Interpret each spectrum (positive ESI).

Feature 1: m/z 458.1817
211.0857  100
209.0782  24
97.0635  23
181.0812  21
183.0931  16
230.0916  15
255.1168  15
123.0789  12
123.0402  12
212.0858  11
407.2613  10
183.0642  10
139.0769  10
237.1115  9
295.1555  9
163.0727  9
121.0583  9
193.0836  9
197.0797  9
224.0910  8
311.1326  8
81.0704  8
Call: Likely formula C25H23N5O4 ([M+H]+, ion C25H24N5O4+). Likely class: Diazanaphthalenes. A better scan would help confirm this. Confidence 0.76. Retention time: 216 s.
Structure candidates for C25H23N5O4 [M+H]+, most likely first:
CC1NC(=O)C(CC2(O)c3ccccc3N3C(=O)C4(CC4)NC32)n2c1nc1ccccc1c2=O (in silico) 0.12
none of these 0.88

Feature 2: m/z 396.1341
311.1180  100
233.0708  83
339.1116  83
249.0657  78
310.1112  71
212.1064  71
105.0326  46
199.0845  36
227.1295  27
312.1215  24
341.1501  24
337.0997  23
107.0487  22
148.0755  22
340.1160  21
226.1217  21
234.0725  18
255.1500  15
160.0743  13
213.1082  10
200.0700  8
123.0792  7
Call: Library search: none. No formula scored well. Low-mass fragments fit 107.0487 C7H7O+. Retention time: 257 s.

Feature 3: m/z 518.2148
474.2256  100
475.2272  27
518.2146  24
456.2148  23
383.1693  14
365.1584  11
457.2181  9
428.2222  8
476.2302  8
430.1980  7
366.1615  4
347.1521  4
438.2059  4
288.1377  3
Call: Tentative composition C28H33NNaO7+. A better scan would help confirm this. Retention time: 261 s.

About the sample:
Species: Lophiostoma corticola
Instrument: impact HD
Study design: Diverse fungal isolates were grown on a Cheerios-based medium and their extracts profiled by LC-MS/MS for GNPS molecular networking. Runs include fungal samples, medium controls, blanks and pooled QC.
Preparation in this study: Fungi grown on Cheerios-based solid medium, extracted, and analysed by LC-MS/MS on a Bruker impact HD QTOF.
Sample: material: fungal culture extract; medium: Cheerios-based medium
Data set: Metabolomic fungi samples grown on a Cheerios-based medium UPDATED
